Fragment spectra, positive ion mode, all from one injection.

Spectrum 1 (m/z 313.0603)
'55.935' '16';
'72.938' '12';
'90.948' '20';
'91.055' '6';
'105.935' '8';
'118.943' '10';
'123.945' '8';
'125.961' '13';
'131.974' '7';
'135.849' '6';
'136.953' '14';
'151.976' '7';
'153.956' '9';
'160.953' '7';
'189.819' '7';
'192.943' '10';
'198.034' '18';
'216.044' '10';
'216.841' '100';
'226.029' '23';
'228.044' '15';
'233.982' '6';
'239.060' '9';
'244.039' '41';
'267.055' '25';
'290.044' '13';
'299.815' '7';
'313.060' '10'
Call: Likely iron adduct ion: FeC12H19NO5+. Retention 402 s.

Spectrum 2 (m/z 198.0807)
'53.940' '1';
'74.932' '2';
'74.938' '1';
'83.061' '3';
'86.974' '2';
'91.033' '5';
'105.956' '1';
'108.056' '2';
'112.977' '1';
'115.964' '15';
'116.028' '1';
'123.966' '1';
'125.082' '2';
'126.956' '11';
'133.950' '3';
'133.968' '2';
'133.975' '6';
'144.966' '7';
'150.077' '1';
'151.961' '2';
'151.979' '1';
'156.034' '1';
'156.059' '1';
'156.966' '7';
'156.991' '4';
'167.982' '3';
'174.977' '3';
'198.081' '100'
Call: Ion formula probably C7H12N5S+. The call may need more than this one scan. Retention 424 s.

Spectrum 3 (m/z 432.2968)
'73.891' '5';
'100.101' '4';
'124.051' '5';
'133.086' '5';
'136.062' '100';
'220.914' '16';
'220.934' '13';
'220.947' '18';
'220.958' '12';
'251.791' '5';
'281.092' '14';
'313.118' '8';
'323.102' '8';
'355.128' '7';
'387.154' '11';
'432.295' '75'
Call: Fragments with one fitting formula: 136.062 C5H6N5+, 133.086 C6H13O3+, 124.051 C5H6N3O+. Retention 420 s.

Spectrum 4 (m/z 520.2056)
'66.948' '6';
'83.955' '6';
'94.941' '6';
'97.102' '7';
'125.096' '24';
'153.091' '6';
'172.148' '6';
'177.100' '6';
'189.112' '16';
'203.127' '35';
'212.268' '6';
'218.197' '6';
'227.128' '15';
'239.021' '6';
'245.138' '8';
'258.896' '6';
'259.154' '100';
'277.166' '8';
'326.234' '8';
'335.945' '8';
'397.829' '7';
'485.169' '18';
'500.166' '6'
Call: C19H38NO13S+; most likely C19H34O13S as [M+NH4]+. No structure assigned. Retention 396 s.
Chance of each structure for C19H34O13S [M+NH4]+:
COC(=O)CCCCCCCC(=O)OCC(O)COC1OC(CS(=O)(=O)O)C(O)C(O)C1O (in silico) (0.15)
COC(=O)CCCCCCCC(=O)OCC(CO)OC1OC(CS(=O)(=O)O)C(O)C(O)C1O (in silico) (0.03)
other (0.82)
Assigned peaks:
97.102 C7H13+
125.096 C8H13O+
153.091 C9H13O2+
189.112 C9H17O4+
203.127 C10H19O4+
227.128 C12H19O4+
259.154 C13H23O5+
277.166 C13H25O6+
326.234 C18H32NO4+
485.169 C19H33O12S+ (H2O + NH3 lost)

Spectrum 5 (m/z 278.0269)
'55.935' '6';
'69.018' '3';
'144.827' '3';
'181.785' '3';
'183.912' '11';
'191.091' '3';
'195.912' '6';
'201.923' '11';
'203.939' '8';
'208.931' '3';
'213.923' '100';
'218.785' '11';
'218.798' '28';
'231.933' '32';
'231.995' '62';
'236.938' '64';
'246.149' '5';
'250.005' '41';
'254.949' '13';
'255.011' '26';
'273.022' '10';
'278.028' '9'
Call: Reads as inorganic or metal-containing ion. Retention 378 s.

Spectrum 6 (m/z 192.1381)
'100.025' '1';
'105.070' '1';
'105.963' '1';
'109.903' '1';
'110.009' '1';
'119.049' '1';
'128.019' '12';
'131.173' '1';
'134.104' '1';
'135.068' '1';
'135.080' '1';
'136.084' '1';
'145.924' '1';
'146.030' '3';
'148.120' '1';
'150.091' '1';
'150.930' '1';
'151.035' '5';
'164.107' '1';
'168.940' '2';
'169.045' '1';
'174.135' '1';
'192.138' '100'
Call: Ion formula probably C12H18NO+. This scan alone may not settle the call. Retention 404 s.

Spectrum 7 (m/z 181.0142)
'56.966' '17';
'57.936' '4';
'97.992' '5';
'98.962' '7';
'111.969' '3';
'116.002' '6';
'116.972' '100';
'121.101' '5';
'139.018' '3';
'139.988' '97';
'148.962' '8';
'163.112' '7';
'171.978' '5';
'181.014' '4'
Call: Reads as inorganic or metal-containing ion. Retention 422 s.

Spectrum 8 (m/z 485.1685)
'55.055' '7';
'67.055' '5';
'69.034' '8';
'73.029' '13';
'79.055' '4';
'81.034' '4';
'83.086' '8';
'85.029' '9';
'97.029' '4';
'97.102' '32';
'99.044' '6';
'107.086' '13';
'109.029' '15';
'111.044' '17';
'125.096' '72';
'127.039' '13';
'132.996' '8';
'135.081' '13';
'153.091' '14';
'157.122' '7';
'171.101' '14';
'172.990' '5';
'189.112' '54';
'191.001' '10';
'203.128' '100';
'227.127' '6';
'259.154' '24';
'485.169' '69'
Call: Tentative formulas, best first: C19H33O12S+ (score 0.14, explains 85%). Fragments with one fitting formula: 157.122 C9H17O2+, 135.081 C9H11O+, 127.039 C6H7O3+, 125.096 C8H13O+, 111.044 C6H7O2+, 109.029 C6H5O2+, 107.086 C8H11+, 99.044 C5H7O2+, 97.102 C7H13+, 85.029 C4H5O2+, 83.086 C6H11+. Retention 396 s.

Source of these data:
Source given for the study: environmental samples
Material: algae extract
Method: laboratory 8
Extract: PPL solid-phase extraction
Dataset: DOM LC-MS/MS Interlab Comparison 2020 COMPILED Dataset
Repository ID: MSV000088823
